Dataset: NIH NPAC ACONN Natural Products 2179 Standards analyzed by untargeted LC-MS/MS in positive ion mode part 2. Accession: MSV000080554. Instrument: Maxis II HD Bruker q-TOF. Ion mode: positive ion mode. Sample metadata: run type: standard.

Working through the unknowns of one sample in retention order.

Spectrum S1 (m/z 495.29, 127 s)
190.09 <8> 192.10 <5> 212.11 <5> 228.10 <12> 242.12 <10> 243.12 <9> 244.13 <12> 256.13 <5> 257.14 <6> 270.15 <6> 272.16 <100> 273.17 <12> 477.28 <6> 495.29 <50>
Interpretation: Best ion formula, uncertain: C29H39N2O5+. (p = 0.70)

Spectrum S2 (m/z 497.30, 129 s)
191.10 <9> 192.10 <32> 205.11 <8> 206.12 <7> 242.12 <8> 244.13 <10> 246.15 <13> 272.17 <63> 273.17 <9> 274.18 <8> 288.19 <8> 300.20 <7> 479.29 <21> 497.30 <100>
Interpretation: [M+H]+ of C29H40N2O5, probably CCC1C[N+]2([O-])CCc3cc(OC)c(OC)cc3C2CC1CC1NCCc2cc(OC)c(OC)cc21. Class: Tetrahydroisoquinolines. (p = 0.80).
Structure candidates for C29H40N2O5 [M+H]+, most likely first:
CCC1C[N+]2([O-])CCc3cc(OC)c(OC)cc3C2CC1CC1NCCc2cc(OC)c(OC)cc21 0.80
CCC1CN(O)C2CC1CC1c3cc(OC)c(OC)cc3CCN1CCc1cc(OC)c(OC)cc12 0.04
other 0.16

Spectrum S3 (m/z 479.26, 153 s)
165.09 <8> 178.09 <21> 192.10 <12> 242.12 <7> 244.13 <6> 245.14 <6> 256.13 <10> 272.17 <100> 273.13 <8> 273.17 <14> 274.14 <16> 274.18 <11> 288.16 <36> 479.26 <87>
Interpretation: Best ion formula, uncertain: C28H35N2O5+. (p = 0.70)

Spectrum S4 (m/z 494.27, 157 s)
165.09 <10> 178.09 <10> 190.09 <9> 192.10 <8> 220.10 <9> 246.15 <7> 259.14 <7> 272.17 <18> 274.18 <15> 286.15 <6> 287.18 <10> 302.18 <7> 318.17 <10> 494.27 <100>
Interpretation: [M+H]+ of C28H35N3O5; best candidate, uncertain: Paraherquamide, CN1C(=O)C23CC4C1(CN2CCC3(C)O)CC1(C(O)=Nc2c1ccc1c2OC=CC(C)(C)O1)C4(C)C. This scan alone may not settle the call. (p = 0.55).
Structure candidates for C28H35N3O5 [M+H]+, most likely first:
Paraherquamide, CN1C(=O)C23CC4C1(CN2CCC3(C)O)CC1(C(O)=Nc2c1ccc1c2OC=CC(C)(C)O1)C4(C)C 0.55
CN1C(=O)C23CCCCN2C(O)C12CC1(C(=O)Nc4c1ccc1c4OC=CC(C)(C)O1)C(C)(C)C2C3 0.04
CN1C(=O)C23CCCC(O)N2CC12CC1(C(=O)Nc4c1ccc1c4OC=CC(C)(C)O1)C(C)(C)C2C3 0.03
other 0.38

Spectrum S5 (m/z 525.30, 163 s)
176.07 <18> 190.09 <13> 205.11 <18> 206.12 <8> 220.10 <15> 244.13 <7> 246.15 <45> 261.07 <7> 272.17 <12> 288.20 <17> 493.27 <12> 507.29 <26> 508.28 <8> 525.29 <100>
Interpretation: Ion C30H41N2O6+, likely [M+H]+ of C30H40N2O6; structure open. (p = 0.75)

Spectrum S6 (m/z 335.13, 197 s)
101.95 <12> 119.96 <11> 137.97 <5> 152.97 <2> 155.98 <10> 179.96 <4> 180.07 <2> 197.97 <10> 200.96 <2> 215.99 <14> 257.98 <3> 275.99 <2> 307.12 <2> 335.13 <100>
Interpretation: Composition C19H20NaO4+; not identified further. Another ion of the same compound would help confirm this.

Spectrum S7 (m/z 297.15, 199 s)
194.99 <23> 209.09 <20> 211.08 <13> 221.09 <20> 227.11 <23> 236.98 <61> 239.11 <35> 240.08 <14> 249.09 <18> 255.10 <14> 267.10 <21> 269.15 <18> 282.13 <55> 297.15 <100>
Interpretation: Best ion formula, uncertain: C19H21O3+. (p = 0.68).
Structure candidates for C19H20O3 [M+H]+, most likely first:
Cryptotanshinone, CC1COC2=C1C(=O)C(=O)c1c2ccc2c1CCCC2(C)C 0.26
CC1=C2C=Cc3c(O)c(C(C)C)cc4c3C2(C)C(CC1=O)O4 0.03
other 0.71

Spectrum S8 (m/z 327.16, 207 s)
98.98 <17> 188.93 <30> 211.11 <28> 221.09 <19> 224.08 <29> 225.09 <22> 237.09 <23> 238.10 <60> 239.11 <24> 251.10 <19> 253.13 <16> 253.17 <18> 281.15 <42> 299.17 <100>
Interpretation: Best ion formula, uncertain: C20H23O4+. (p = 0.59)

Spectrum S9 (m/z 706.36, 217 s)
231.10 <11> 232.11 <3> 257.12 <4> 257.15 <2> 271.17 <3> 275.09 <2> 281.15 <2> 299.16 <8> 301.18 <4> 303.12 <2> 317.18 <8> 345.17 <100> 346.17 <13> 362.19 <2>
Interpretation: [2M+NH4]+ of C20H24O5; a weak lead is Galdosol, CC(C)c1cc2c(c(O)c1O)C13CCCC(C)(C)C1C(OC3=O)C2=O or something close to it. Another ion of the same compound would help confirm this. (p = 0.53)

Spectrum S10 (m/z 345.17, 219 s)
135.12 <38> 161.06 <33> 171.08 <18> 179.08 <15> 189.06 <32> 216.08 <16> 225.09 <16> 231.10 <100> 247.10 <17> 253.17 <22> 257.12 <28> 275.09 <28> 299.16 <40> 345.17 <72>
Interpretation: [M+H]+ of C20H24O5; a weak lead is Galdosol, CC(C)c1cc2c(c(O)c1O)C13CCCC(C)(C)C1C(OC3=O)C2=O or something close to it. (p = 0.58).
Structure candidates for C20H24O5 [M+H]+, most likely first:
Galdosol, CC(C)c1cc2c(c(O)c1O)C13CCCC(C)(C)C1C(OC3=O)C2=O 0.43
other 0.57

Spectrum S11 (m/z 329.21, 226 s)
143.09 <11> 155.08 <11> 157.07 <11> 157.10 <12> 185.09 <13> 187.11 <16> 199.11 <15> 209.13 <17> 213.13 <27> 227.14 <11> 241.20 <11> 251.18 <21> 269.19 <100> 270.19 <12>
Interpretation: Best ion formula, uncertain: C21H29O3+. (p = 0.63).
Structure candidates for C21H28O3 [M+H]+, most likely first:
methyl 7-oxodehydroabietate, COC(=O)C1(C)CCCC2(C)c3ccc(C(C)C)cc3C(=O)CC12 0.38
other 0.62

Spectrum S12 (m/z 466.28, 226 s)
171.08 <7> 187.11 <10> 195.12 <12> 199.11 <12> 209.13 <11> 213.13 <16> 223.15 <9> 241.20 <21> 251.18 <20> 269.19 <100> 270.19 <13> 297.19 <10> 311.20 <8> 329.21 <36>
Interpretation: Best ion formula, uncertain: C25H40NO7+. (p = 0.59)

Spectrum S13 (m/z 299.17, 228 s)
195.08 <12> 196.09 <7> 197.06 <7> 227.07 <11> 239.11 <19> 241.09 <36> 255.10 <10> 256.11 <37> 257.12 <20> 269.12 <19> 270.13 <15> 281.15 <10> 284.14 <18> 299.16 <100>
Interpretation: Best ion formula, uncertain: C19H23O3+. (p = 0.51)

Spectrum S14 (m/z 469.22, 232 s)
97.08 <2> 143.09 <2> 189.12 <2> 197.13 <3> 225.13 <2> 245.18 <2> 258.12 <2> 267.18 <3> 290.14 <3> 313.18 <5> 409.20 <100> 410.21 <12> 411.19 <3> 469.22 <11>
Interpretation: Best ion formula, uncertain: C25H34NaO7+. (p = 0.68)

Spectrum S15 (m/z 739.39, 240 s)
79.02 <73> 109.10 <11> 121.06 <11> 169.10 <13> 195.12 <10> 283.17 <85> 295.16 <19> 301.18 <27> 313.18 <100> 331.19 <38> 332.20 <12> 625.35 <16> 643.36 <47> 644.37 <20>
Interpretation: Best ion formula, uncertain: C38H59O14+. (p = 0.52)
